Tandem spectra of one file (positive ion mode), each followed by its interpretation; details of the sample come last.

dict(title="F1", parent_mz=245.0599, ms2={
    80.0483: (13, "C5H6N+"),
    81.0576: 10,
    94.0612: 9,
    97.0002: 12,
    97.0139: 12,
    97.9720: 9,
    103.0611: 9,
    108.0416: 12,
    109.0761: (10, "C6H9N2+"),
    110.0622: 10,
    114.0369: (32, "C5H8NS+"),
    118.0684: 10,
    120.0449: (9, "C7H6NO+"),
    121.0676: 12,
    122.0839: 9,
    125.0767: 10,
    129.0754: 8,
    131.0140: 9,
    135.0433: (10, "C8H7O2+"),
    137.1055: 11,
    142.0319: (100, "C6H8NOS+"),
    154.0546: (14, "C7H10N2S+•"),
    157.0765: 14,
    159.0520: 12,
    170.0878: 12,
    171.0934: 12,
    172.1066: 9,
    174.1000: 9,
    184.1090: 15,
    184.1745: 11,
    192.1216: 8,
    197.1060: 10,
    215.1169: 14,
    219.0277: 9,
    219.1308: 10,
    230.1295: 9
})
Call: Best ion formula, uncertain: C9H13N2O4S+. This scan alone may not settle the call. (p = 0.73). RT = 2.6 min

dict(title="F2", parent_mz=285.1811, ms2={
    123.0924: (16, "C7H11N2+"),
    124.0971: 14,
    136.0760: (11, "C8H10NO+"),
    137.1043: 14,
    140.0695: (12, "C7H10NO2+"),
    145.0747: (11, "C9H9N2+"),
    147.0905: (17, "C9H11N2+"),
    148.0939: 15,
    149.1072: (29, "C9H13N2+"),
    152.0720: 20,
    161.1068: 22,
    162.1156: (12, "C10H14N2+•"),
    163.1235: (24, "C10H15N2+"),
    177.1383: (17, "C11H17N2+"),
    180.0652: 54,
    181.1346: (87, "C10H17N2O+"),
    182.0796: 17,
    189.1009: (13, "C11H13N2O+"),
    189.1388: (22, "C12H17N2+"),
    190.0469: 13,
    191.1179: (14, "C11H15N2O+"),
    199.1451: (28, "C10H19N2O2+"),
    203.1170: (22, "C12H15N2O+"),
    204.0675: 14,
    208.0606: 54,
    209.0632: 20,
    209.1277: (12, "C11H17N2O2+"),
    221.1281: (32, "C12H17N2O2+"),
    222.0742: 20,
    231.1139: 13,
    231.1497: (15, "C14H19N2O+"),
    232.0597: 21,
    249.1239: 14,
    249.1605: (20, "C14H21N2O2+"),
    267.1702: (48, "C14H23N2O3+"),
    285.1807: (100, "C14H25N2O4+ precursor")
})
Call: Best ion formula, uncertain: C14H25N2O4+. This scan alone may not settle the call. (p = 0.73). RT = 2.6 min

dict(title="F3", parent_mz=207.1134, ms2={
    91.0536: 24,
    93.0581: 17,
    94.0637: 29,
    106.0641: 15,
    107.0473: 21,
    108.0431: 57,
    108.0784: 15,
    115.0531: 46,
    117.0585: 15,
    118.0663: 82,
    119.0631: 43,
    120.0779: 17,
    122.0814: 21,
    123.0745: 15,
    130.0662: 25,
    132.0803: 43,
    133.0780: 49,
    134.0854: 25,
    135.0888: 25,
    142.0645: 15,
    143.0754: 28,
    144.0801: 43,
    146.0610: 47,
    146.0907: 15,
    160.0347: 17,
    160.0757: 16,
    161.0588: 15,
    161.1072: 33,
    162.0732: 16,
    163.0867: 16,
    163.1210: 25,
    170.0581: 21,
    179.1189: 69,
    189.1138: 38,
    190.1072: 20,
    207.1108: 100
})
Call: Best ion formula, uncertain: C11H15N2O2+. RT = 2.6 min

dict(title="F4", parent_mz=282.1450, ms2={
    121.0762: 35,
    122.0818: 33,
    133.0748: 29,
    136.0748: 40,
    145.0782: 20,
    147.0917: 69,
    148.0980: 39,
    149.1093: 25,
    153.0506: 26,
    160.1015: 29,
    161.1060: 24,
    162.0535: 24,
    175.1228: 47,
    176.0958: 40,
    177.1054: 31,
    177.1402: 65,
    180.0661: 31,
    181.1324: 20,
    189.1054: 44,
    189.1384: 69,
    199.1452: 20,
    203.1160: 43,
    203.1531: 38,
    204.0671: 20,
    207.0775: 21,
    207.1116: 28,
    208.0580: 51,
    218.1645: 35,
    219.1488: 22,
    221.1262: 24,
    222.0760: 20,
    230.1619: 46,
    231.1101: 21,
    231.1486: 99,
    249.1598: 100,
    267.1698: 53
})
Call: Mass differences fit C2H5NO2 to 207.1116. Low-mass fragments fit 122.0818 C4H12NO3+. Formula: undetermined. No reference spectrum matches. RT = 2.7 min

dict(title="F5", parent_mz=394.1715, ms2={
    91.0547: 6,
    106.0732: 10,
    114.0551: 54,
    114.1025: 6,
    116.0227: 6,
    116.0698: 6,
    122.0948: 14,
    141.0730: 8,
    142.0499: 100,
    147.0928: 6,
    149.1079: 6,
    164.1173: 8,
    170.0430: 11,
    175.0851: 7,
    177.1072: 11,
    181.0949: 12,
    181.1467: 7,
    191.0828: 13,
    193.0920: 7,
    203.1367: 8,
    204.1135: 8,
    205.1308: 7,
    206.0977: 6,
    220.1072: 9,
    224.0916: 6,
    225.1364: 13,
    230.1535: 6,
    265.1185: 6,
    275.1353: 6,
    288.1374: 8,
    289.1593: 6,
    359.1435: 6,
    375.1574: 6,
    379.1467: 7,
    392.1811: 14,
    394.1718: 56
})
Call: Low-mass fragments fit 142.0499 C6H8NO3+, 116.0698 C5H10NO2+, 114.0551 C5H8NO2+, 91.0547 C7H7+. Formula: undetermined. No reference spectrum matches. RT = 2.7 min

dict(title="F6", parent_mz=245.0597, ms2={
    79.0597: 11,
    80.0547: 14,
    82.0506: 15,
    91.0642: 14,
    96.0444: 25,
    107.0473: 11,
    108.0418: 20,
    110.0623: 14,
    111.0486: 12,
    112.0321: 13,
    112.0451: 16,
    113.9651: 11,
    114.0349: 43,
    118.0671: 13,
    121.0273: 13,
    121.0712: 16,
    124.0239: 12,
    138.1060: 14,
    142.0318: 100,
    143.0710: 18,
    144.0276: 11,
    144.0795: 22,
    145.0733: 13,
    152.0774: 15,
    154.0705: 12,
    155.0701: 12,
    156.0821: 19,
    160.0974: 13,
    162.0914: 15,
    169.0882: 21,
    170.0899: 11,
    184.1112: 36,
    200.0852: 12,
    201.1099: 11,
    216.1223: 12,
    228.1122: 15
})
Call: Best ion formula, uncertain: C9H13N2O4S+. This scan alone may not settle the call. RT = 2.7 min

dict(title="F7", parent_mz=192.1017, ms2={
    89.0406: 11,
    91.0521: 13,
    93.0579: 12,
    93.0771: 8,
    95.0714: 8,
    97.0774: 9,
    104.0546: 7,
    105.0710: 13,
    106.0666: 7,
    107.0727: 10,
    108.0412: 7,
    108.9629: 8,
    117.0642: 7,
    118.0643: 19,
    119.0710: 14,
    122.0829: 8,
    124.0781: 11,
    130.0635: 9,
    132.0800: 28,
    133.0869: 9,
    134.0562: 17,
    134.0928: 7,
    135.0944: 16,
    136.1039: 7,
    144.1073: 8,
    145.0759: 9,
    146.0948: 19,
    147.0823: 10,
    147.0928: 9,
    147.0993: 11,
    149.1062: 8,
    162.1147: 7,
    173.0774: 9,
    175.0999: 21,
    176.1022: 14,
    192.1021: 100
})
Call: The ion is C11H14NO2+. RT = 2.7 min

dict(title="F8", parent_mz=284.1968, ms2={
    121.0759: (16, "C7H9N2+"),
    122.0829: (30, "C7H10N2+•"),
    123.0887: 18,
    134.0835: (22, "C8H10N2+•"),
    135.0910: (23, "C8H11N2+"),
    136.0749: (17, "C8H10NO+"),
    147.0917: (58, "C9H11N2+"),
    148.0989: (28, "C9H12N2+•"),
    152.0668: 16,
    153.0550: (26, "C8H9O3+"),
    159.0912: 22,
    161.1076: 20,
    175.0854: 19,
    175.1224: (21, "C11H15N2+"),
    176.0947: 26,
    176.1315: (15, "C11H16N2+•"),
    177.1370: 54,
    180.0652: 74,
    181.1330: (29, "C10H17N2O+"),
    187.1205: 15,
    189.1388: (100, "C12H17N2+"),
    194.0420: 20,
    203.1532: (33, "C13H19N2+"),
    204.0649: 18,
    208.0603: 74,
    218.1662: (16, "C13H20N3+"),
    219.1488: (16, "C13H19N2O+"),
    222.0759: 15,
    230.1656: (46, "C14H20N3+"),
    231.1499: (87, "C14H19N2O+"),
    232.0589: 27,
    232.1501: 22,
    249.1592: (32, "C14H21N2O2+"),
    266.1849: (18, "C14H24N3O2+"),
    267.1693: (44, "C14H23N2O3+"),
    284.1968: (58, "C14H26N3O3+ precursor")
})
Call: Best ion formula, uncertain: C14H26N3O3+. (p = 0.56). RT = 2.7 min

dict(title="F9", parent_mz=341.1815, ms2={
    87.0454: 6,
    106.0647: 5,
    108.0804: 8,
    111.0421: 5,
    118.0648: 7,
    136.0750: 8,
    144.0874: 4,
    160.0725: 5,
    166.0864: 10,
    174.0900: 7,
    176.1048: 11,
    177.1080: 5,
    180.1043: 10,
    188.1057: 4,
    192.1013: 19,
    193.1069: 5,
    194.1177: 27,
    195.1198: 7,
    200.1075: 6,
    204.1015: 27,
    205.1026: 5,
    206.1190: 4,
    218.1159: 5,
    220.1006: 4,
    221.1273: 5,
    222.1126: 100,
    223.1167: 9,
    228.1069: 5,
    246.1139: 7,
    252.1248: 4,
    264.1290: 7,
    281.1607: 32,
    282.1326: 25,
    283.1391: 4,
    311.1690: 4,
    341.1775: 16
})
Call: Mass differences fit C2H4O2 to 281.1607. Formula candidates: C15H25N4O5+ 0.55. Top candidate: [M+H]+ of C15H24N4O5. Assuming C15H25N4O5+: fragments: 311.1690 C14H23N4O4+, 283.1391 C12H19N4O4+, 282.1326 C14H20NO5+, 281.1607 C13H21N4O3+, 246.1139 C14H16NO3+, 222.1126 C12H16NO3+, 221.1273 C12H17N2O2+, 206.1190 C12H16NO2+, 204.1015 C12H14NO2+, 200.1075 C13H14NO+, 194.1177 C11H16NO2+, 192.1013 C11H14NO2+, 166.0864 C9H12NO2+, 136.0750 C8H10NO+, 118.0648 C8H8N+, 108.0804 C7H10N+, 106.0647 C7H8N+. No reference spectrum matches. RT = 2.8 min

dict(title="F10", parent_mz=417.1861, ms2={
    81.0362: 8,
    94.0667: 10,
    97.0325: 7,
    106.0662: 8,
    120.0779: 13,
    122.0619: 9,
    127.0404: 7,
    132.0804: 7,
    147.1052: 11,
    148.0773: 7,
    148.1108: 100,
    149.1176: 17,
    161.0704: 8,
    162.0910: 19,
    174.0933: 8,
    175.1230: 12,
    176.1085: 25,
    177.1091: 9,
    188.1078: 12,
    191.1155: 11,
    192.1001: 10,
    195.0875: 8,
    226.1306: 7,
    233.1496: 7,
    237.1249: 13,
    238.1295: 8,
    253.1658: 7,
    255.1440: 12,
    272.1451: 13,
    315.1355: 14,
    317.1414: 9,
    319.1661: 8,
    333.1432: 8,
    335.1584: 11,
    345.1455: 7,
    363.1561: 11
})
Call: Mass differences fit 3 H2O to 363.1561, C6H12O6 to 237.1249. Low-mass fragments fit 149.1176 C7H17O3+, 132.0804 C9H10N+, 106.0662 C7H8N+. Formula: undetermined. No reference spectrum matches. RT = 2.8 min

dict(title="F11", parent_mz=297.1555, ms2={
    87.0438: (5, "C4H7O2+"),
    106.0633: 5,
    107.0555: 5,
    108.0453: (9, "C6H6NO+"),
    117.0578: (16, "C8H7N+•"),
    120.0795: (6, "C8H10N+"),
    121.0768: (8, "C7H9N2+"),
    128.0707: (5, "C6H10NO2+"),
    132.0804: (100, "C9H10N+"),
    133.0834: 18,
    134.0939: 6,
    145.0782: 8,
    147.0906: (7, "C9H11N2+"),
    159.0916: (27, "C10H11N2+"),
    160.0381: 6,
    160.0746: (22, "C10H10NO+"),
    161.0786: 6,
    174.1008: 8,
    175.0852: (11, "C10H11N2O+"),
    176.0703: (5, "C10H10NO2+"),
    177.1023: (15, "C10H13N2O+"),
    180.1003: 5,
    188.0698: (7, "C11H10NO2+"),
    192.1022: (86, "C11H14NO2+"),
    193.1030: 12,
    194.0815: (10, "C10H12NO3+"),
    196.1029: 5,
    202.0958: (6, "C11H12N3O+"),
    205.0969: (9, "C11H13N2O2+"),
    215.1169: 5,
    217.0967: (5, "C12H13N2O2+"),
    219.1123: (33, "C12H15N2O2+"),
    222.0779: 6,
    246.0773: 5,
    279.1449: (16, "C13H19N4O3+"),
    297.1554: (9, "C13H21N4O4+ precursor")
})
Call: Best ion formula, uncertain: C13H21N4O4+. (p = 0.58). RT = 2.8 min.
Chance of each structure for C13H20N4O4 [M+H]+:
COC(=O)C(CCCNC(=N)N)n1c(C=O)ccc1CO (in silico) 0.15
other 0.85

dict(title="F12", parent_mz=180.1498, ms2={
    81.9407: 5,
    91.0558: 7,
    93.0386: 7,
    93.0552: 6,
    94.0714: 6,
    95.0600: (8, "C5H7N2+"),
    106.0584: 6,
    107.0607: (36, "C6H7N2+"),
    108.0412: 7,
    108.0677: (100, "C6H8N2+•"),
    109.0737: 19,
    115.0353: 5,
    117.0616: 6,
    119.0621: 13,
    121.0760: (70, "C7H9N2+"),
    122.0790: 13,
    123.0872: 5,
    123.8389: 6,
    133.0750: 34,
    134.0871: 7,
    135.0614: 7,
    135.0927: (9, "C8H11N2+"),
    136.0766: 11,
    138.0568: 5,
    143.0779: 5,
    147.0892: 14,
    148.0712: 6,
    148.0941: 6,
    160.0965: 7,
    162.0559: 9,
    162.0974: 5,
    163.1228: (52, "C10H15N2+"),
    164.1239: 10,
    164.1483: 5,
    165.1413: 7,
    178.0504: 7
})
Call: C10H18N3+; most likely C10H17N3 as [M+H]+. No structure assigned. (p = 0.83). RT = 2.9 min

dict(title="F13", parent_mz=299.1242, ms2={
    87.0434: (16, "C4H7O2+"),
    94.0652: (9, "C6H8N+"),
    108.0426: 15,
    120.0840: 10,
    132.0438: (13, "C8H6NO+"),
    132.0822: 15,
    135.0548: (10, "C7H7N2O+"),
    136.0386: (15, "C7H6NO2+"),
    136.0767: (11, "C8H10NO+"),
    148.0754: (30, "C9H10NO+"),
    150.0551: (13, "C8H8NO2+"),
    150.0914: (23, "C9H12NO+"),
    160.0395: (16, "C9H6NO2+"),
    160.0765: (23, "C10H10NO+"),
    162.0913: (11, "C10H12NO+"),
    166.0498: (10, "C8H8NO3+"),
    166.0861: (35, "C9H12NO2+"),
    174.0922: (14, "C11H12NO+"),
    175.0913: 13,
    176.0740: 17,
    178.0865: (40, "C10H12NO2+"),
    192.1023: (13, "C11H14NO2+"),
    194.0812: (100, "C10H12NO3+"),
    195.0838: 15,
    202.0877: 17,
    203.0802: (12, "C11H11N2O2+"),
    204.0631: 17,
    206.0800: (16, "C11H12NO3+"),
    209.0931: (19, "C10H13N2O3+"),
    210.0760: (21, "C10H12NO4+"),
    220.0995: 12,
    221.0892: 22,
    222.0759: (52, "C11H12NO4+"),
    236.0913: (23, "C12H14NO4+"),
    246.0765: (24, "C13H12NO4+"),
    264.0879: (22, "C13H14NO5+")
})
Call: Best ion formula, uncertain: C13H19N2O6+. (p = 0.81). RT = 2.9 min

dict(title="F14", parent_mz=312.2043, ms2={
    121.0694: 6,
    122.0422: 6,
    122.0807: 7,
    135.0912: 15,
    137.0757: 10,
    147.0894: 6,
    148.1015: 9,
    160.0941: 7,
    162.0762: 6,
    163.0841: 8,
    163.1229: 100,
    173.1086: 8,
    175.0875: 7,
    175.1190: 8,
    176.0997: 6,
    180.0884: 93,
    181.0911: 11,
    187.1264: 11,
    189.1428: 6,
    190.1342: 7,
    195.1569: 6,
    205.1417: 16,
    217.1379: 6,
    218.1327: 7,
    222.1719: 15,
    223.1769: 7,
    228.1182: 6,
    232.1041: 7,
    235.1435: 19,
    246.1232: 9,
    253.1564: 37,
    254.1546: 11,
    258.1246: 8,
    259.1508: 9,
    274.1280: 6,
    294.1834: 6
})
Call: Low-mass fragments fit 135.0912 C8H11N2+, 122.0807 C4H12NO3+. Formula: undetermined. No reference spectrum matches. RT = 3.0 min

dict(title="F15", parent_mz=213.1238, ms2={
    86.9580: 8,
    93.0618: 7,
    95.0596: (7, "C5H7N2+"),
    98.0666: 7,
    105.0734: 8,
    106.0698: 9,
    107.0624: 14,
    108.0392: 8,
    108.0672: (35, "C6H8N2+•"),
    110.0855: 18,
    120.0658: (24, "C4H10NO3+"),
    120.0823: 13,
    121.0748: (32, "C7H9N2+"),
    122.0859: 37,
    123.0915: (70, "C7H11N2+"),
    132.0665: (24, "C5H10NO3+"),
    133.0772: 9,
    134.0832: (64, "C8H10N2+•"),
    135.0906: (80, "C8H11N2+"),
    136.0952: 13,
    139.0891: 14,
    144.0659: (14, "C6H10NO3+"),
    146.0799: (7, "C6H12NO3+"),
    147.0918: (61, "C9H11N2+"),
    148.0741: 9,
    148.0963: 13,
    149.0747: 8,
    149.1059: 100,
    150.1118: 14,
    151.0866: (15, "C8H11N2O+"),
    156.0729: 9,
    159.0912: (10, "C10H11N2+"),
    162.0816: 7,
    165.1036: 13,
    177.1022: (35, "C10H13N2O+"),
    195.1156: 12
})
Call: C10H17N2O3+; most likely C10H16N2O3 as [M+H]+. No structure assigned. (p = 0.95). RT = 3.0 min.
Chance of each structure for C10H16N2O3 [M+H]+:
4-(5,6-dimethylpyrazin-2-yl)butane-1,2,3-triol, Cc1ncc(CC(O)C(O)CO)nc1C 0.13
Cc1cnc(C)c(CC(O)C(O)CO)n1 (in silico) 0.06
Cc1cnc(CC(O)C(O)CO)c(C)n1 (in silico) 0.03
other 0.78

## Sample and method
Species: Solanum tuberosum
Acquired on: maXis Impact
Preparation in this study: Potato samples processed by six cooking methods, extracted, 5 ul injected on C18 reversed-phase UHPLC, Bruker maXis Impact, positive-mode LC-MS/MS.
Sample: strain: All Red; method: C18 reversed-phase, positive polarity, maXis Impact; flesh color: Red; material: potato tuber; treatment: Fries
Title: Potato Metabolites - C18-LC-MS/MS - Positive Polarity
Tags: Potato metabolites
Repository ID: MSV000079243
